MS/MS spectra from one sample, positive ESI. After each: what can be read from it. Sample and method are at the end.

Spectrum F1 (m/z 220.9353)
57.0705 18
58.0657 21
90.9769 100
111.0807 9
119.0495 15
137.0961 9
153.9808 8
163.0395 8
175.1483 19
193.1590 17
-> Reads as inorganic or metal-containing ion. A better scan would help confirm this. Retention 13 s.

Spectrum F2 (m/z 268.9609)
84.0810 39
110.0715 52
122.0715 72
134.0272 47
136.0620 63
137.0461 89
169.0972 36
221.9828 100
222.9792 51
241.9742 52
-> No confident formula. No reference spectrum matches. Retention 16 s.

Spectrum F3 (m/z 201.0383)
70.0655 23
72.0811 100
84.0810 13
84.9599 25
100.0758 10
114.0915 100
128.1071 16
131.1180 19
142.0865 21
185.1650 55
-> No confident formula. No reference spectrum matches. Retention 17 s.

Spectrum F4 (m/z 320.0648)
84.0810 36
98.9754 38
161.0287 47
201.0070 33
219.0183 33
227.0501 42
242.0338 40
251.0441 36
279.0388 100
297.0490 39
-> Fragments with one fitting formula: 84.0810 C5H10N+. Commonly read as 84.0810 (lysine or pipecolate immonium), though other structures fit. No confident formula. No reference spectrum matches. Retention 19 s.

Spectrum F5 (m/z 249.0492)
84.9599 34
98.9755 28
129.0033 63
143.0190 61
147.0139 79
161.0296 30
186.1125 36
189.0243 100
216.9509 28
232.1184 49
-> No confident formula. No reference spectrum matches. Retention 19 s.

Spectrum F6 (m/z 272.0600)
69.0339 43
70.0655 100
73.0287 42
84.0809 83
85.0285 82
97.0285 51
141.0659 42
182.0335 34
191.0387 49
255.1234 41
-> Fragments with one fitting formula: 85.0285 C4H5O2+, 84.0809 C5H10N+, 73.0287 C3H5O2+, 70.0655 C4H8N+. Commonly read as 84.0809 (lysine or pipecolate immonium), 70.0655 (proline immonium), though other structures fit. No confident formula. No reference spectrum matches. Retention 20 s.

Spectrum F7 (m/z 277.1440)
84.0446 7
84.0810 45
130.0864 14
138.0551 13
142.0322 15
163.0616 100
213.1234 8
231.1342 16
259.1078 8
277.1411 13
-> Fragments with one fitting formula: 84.0810 C5H10N+, 84.0446 C4H6NO+. Commonly read as 84.0810 (lysine or pipecolate immonium), though other structures fit. No confident formula. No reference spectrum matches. Retention 21 s.

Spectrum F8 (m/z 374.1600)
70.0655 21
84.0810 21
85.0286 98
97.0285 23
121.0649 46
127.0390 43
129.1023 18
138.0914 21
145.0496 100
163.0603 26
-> Best ion formula, uncertain: C20H24NO6+. Retention 22 s.
Peak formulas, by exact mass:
- 70.0655 C4H8N+
- 84.0810 C5H10N+
- 85.0286 C4H5O2+
- 97.0285 C5H5O2+
- 121.0649 C8H9O+
- 127.0390 C6H7O3+
- 138.0914 C8H12NO+
- 145.0496 C6H9O4+
- 163.0603 C6H11O5+

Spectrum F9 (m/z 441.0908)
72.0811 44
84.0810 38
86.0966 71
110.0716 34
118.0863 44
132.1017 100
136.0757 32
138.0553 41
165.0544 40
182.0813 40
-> Fragments with one fitting formula: 118.0863 C5H12NO2+, 86.0966 C5H12N+, 84.0810 C5H10N+, 72.0811 C4H10N+. Commonly read as 86.0966 (leucine or isoleucine immonium), 84.0810 (lysine or pipecolate immonium), though other structures fit. No confident formula. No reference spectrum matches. Retention 22 s.

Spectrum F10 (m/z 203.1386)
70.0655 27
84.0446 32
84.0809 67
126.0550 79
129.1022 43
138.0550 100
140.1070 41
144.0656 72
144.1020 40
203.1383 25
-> Likely formula C9H18N2O3 ([M+H]+, ion C9H19N2O3+). Retention 22 s.
Peak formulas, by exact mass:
- 70.0655 C4H8N+
- 84.0446 C4H6NO+
- 84.0809 C5H10N+
- 126.0550 C6H8NO2+ (C3H11NO lost)
- 129.1022 C6H13N2O+ (C3H6O2 lost)
- 140.1070 C8H14NO+ (CH5NO2 lost)
- 144.0656 C6H10NO3+ (C3H9N lost)
- 144.1020 C7H14NO2+ (C2H5NO lost)
- 203.1383 precursor

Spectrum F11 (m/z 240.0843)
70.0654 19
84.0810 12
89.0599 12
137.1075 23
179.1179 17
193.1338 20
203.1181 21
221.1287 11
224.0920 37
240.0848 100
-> Ion formula C9H15NNaO5+; adduct and structure open. This ion alone may not settle the call. Retention 45 s.

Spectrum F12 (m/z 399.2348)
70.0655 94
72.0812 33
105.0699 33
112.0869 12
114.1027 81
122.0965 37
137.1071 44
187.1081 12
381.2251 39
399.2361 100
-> Best ion formula, uncertain: C17H31N6O5+. This spectrum alone may not be enough to confirm it. Retention 46 s.
Peak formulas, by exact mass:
- 70.0655 C4H8N+
- 72.0812 C4H10N+
- 105.0699 C8H9+
- 112.0869 C5H10N3+
- 114.1027 C5H12N3+
- 122.0965 C8H12N+
- 137.1071 C8H13N2+
- 187.1081 C8H15N2O3+
- 381.2251 C17H29N6O4+ (H2O lost)
- 399.2361 precursor

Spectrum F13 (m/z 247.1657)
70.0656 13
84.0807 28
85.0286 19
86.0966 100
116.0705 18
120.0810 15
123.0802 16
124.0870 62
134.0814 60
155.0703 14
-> Best ion formula, uncertain: C11H23N2O4+. Class: Carboxylic acids and derivatives. Retention 63 s.
Peak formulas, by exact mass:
- 70.0656 C4H8N+
- 84.0807 C5H10N+
- 85.0286 C4H5O2+
- 86.0966 C5H12N+
- 116.0705 C5H10NO2+
- 120.0810 C8H10N+
- 123.0802 C8H11O+
- 134.0814 C5H12NO3+
- 155.0703 C8H11O3+ (C3H12N2O lost)

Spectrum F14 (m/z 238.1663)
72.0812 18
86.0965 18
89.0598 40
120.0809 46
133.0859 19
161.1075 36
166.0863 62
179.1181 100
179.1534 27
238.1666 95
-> Best ion formula, uncertain: C10H24NO5+. This spectrum alone may not be enough to confirm it. Retention 67 s.

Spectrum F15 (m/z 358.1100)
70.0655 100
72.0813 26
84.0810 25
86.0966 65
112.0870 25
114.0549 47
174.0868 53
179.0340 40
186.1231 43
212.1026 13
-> Fragments with one fitting formula: 174.0868 C6H12N3O3+, 114.0549 C5H8NO2+, 86.0966 C5H12N+, 84.0810 C5H10N+, 72.0813 C4H10N+, 70.0655 C4H8N+. Commonly read as 86.0966 (leucine or isoleucine immonium), 84.0810 (lysine or pipecolate immonium), 70.0655 (proline immonium), though other structures fit. No confident formula. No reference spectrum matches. Retention 69 s.

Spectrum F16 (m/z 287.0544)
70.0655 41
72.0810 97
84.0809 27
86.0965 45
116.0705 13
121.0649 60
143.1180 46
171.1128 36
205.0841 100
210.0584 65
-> Fragments with one fitting formula: 116.0705 C5H10NO2+, 86.0965 C5H12N+, 84.0809 C5H10N+, 72.0810 C4H10N+, 70.0655 C4H8N+. Commonly read as 86.0965 (leucine or isoleucine immonium), 84.0809 (lysine or pipecolate immonium), 70.0655 (proline immonium), though other structures fit. No confident formula. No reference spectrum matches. Retention 70 s.

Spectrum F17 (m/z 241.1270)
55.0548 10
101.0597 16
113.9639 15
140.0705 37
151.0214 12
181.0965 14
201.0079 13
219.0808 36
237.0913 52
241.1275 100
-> Fragments with one fitting formula: 55.0548 C4H7+. No confident formula. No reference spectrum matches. Retention 72 s.

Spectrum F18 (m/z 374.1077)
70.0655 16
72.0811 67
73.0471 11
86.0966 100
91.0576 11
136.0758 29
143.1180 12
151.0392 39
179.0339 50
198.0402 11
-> Fragments with one fitting formula: 86.0966 C5H12N+, 72.0811 C4H10N+, 70.0655 C4H8N+. Commonly read as 86.0966 (leucine or isoleucine immonium), 70.0655 (proline immonium), though other structures fit. No confident formula. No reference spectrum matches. Retention 73 s.

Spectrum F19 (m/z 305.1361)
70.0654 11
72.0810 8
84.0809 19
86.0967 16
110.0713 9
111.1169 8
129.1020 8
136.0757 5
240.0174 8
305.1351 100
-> Fragments with one fitting formula: 111.1169 C8H15+, 86.0967 C5H12N+, 84.0809 C5H10N+, 72.0810 C4H10N+, 70.0654 C4H8N+. Commonly read as 86.0967 (leucine or isoleucine immonium), 84.0809 (lysine or pipecolate immonium), 70.0654 (proline immonium), though other structures fit. No confident formula. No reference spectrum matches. Retention 82 s.

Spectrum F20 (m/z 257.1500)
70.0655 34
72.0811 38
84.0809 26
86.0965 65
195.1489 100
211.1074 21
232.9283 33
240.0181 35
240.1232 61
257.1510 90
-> Best ion formula, uncertain: C12H21N2O4+. Retention 83 s.
Peak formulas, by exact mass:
- 70.0655 C4H8N+
- 72.0811 C4H10N+
- 84.0809 C5H10N+
- 86.0965 C5H12N+
- 195.1489 C11H19N2O+ (CH2O3 lost)
- 211.1074 C10H15N2O3+ (C2H6O lost)
- 240.1232 C12H18NO4+ (NH3 lost)
- 257.1510 precursor

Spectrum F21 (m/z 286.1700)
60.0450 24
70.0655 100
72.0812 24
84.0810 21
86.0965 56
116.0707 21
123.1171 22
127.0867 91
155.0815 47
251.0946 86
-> Fragments with one fitting formula: 123.1171 C9H15+, 86.0965 C5H12N+, 84.0810 C5H10N+, 72.0812 C4H10N+, 70.0655 C4H8N+, 60.0450 C2H6NO+. Commonly read as 86.0965 (leucine or isoleucine immonium), 84.0810 (lysine or pipecolate immonium), 70.0655 (proline immonium), though other structures fit. No confident formula. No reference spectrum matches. Retention 84 s.

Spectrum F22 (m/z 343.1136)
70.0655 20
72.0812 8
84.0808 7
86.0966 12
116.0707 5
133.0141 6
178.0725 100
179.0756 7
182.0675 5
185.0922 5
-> Ranked ion formulas (unconfirmed): C14H19N2O8+, score 0.53; C15H23N2O3S2+, score 0.13. The first would be C14H18N2O8 as [M+H]+. Under C14H19N2O8+: assigned ions: 185.0922 C8H13N2O3+, 133.0141 C4H5O5+, 116.0707 C5H10NO2+, 86.0966 C5H12N+, 84.0808 C5H10N+, 72.0812 C4H10N+, 70.0655 C4H8N+. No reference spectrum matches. Retention 89 s.

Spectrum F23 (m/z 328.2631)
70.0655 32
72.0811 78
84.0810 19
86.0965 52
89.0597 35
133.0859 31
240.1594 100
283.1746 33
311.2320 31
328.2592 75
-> Fragments with one fitting formula: 89.0597 C4H9O2+, 86.0965 C5H12N+, 84.0810 C5H10N+, 72.0811 C4H10N+, 70.0655 C4H8N+. Commonly read as 89.0597 (polyethylene glycol unit), 86.0965 (leucine or isoleucine immonium), 84.0810 (lysine or pipecolate immonium), though other structures fit. No confident formula. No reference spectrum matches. Retention 94 s.

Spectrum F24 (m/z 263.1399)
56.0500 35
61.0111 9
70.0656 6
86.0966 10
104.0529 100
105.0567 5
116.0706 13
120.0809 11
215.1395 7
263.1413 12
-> Best ion formula, uncertain: C14H19N2O3+. A better scan would help confirm this. Much of the strong signal is not assigned to this ion. Retention 98 s.

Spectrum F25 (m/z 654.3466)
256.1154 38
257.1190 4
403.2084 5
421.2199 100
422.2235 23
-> Ranked ion formulas (unconfirmed): C37H52NO7S+, score 0.15. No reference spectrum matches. Retention 98 s.

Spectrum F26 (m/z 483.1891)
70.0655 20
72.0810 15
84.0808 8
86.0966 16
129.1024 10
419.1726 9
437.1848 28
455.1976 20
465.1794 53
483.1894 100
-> Best ion formula, uncertain: C19H32N4NaO7S+. This ion alone may not settle the call. Retention 100 s.
Peak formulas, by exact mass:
- 70.0655 C4H8N+
- 72.0810 C4H10N+
- 84.0808 C5H10N+
- 86.0966 C5H12N+
- 129.1024 C6H13N2O+
- 419.1726 C18H28N4NaO4S+ (CH2O2 + H2O lost)
- 437.1848 C18H30N4NaO5S+ (CH2O2 lost)
- 465.1794 C19H30N4NaO6S+ (H2O lost)
- 483.1894 precursor

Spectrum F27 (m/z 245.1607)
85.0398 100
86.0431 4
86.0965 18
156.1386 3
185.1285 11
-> Best ion formula, uncertain: C10H21N4O3+. This spectrum alone may not be enough to confirm it. Retention 104 s.
Peak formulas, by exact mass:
- 85.0398 C3H5N2O+
- 86.0965 C5H12N+
- 185.1285 C9H17N2O2+ (CH4N2O lost)

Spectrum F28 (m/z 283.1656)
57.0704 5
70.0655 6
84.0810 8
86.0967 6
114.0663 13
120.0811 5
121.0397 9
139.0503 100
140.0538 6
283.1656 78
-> Best ion formula, uncertain: C14H23N2O4+. This ion alone may not settle the call. Retention 106 s.
Peak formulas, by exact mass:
- 57.0704 C4H9+
- 70.0655 C4H8N+
- 84.0810 C5H10N+
- 86.0967 C5H12N+
- 120.0811 C8H10N+
- 121.0397 C6H5N2O+
- 139.0503 C6H7N2O2+
- 283.1656 precursor

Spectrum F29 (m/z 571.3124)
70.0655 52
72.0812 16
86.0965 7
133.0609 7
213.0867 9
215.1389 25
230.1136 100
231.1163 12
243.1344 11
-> Fragments with one fitting formula: 86.0965 C5H12N+, 72.0812 C4H10N+, 70.0655 C4H8N+. Commonly read as 70.0655 (proline immonium), though other structures fit. No confident formula. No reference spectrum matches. Retention 107 s.

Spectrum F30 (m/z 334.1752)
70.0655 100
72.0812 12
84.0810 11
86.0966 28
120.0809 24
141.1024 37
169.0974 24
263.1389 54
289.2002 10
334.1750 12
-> Likely Ala-Pro-Phe, CC(N)C(=O)N1CCCC1C(=O)NC(Cc1ccccc1)C(=O)O or a close isomer (C17H23N3O4, [M+H]+). Retention 114 s.
Peak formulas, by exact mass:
- 70.0655 C4H8N+
- 72.0812 C4H10N+
- 84.0810 C5H10N+
- 86.0966 C5H12N+
- 120.0809 C8H10N+
- 141.1024 C7H13N2O+
- 169.0974 C8H13N2O2+
- 263.1389 C14H19N2O3+ (C3H5NO lost)
- 334.1750 precursor
Chance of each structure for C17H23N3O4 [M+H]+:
- Ala-Pro-Phe, CC(N)C(=O)N1CCCC1C(=O)NC(Cc1ccccc1)C(=O)O (72%)
- none of these (28%)

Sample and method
Sample origin: Rattus norvegicus
Acquired on: Q Exactive
Sample metadata: material: feces
Data set: ONR RatStudy
